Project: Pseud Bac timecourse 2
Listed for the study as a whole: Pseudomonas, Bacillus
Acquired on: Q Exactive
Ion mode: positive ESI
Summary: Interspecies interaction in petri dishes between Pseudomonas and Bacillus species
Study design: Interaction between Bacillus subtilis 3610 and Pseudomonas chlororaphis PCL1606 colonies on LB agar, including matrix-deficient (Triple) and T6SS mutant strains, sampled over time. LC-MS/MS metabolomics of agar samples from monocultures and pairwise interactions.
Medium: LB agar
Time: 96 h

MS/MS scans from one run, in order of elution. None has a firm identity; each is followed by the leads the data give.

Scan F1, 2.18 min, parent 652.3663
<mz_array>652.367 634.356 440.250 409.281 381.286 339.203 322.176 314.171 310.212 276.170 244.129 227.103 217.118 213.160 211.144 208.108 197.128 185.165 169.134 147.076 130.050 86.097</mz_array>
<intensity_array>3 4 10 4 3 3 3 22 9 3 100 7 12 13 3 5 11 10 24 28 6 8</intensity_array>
<ion>"C30H50N7O9+ precursor" "" "C20H34N5O6+" "" "" "" "" "C14H24N3O5+" "C16H28N3O3+" "" "C10H18N3O4+" "C10H15N2O4+" "C9H17N2O4+" "C11H21N2O2+" "" "C10H14N3O2+" "C10H17N2O2+" "C10H21N2O+" "C9H17N2O+" "C5H11N2O3+" "C5H8NO3+" "C5H12N+"</ion>
Result: Likely formula C30H49N7O9 ([M+H]+, ion C30H50N7O9+).

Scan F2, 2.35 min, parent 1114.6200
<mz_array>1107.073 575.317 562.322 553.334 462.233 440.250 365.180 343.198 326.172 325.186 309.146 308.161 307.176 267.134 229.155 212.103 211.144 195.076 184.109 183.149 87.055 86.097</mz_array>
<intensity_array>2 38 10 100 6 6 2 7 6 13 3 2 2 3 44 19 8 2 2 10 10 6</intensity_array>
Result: Low-mass fragments fit 87.055 C3H7N2O+, 86.097 C5H12N+. No formula scored well. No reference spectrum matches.

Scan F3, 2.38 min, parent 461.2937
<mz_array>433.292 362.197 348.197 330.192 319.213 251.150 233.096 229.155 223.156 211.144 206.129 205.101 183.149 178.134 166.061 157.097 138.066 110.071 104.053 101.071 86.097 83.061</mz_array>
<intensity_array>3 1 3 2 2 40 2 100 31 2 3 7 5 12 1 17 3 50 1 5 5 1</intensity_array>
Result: Low-mass fragments fit 157.097 C7H13N2O2+, 110.071 C5H8N3+, 101.071 C4H9N2O+. No formula scored well. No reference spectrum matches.
